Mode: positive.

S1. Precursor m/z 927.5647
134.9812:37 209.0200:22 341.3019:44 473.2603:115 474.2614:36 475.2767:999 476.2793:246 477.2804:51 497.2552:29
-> Ion formula probably C44H90NaO14P2+. Class: Glycerophospholipids. Elutes at 661 s.
Peak assignments: m/z 341.3019 C21H41O3+

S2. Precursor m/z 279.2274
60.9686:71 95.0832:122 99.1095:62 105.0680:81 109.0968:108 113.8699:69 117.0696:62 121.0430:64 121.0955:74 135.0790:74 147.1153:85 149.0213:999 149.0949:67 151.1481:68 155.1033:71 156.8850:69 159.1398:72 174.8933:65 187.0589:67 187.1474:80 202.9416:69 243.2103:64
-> By mass alone: 121.0955 C4H13N2O2+. Elutes at 624 s.

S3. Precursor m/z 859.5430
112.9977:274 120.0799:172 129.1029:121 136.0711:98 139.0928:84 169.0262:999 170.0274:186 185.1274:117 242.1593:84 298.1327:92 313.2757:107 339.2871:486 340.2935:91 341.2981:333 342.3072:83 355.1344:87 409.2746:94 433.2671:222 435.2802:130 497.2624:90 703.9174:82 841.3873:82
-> No confident match or formula. Elutes at 631 s.

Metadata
Sample origin: Homo sapiens
Instrument: maXis
Sample: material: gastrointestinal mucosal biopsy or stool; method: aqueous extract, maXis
Study: Human dataset
MassIVE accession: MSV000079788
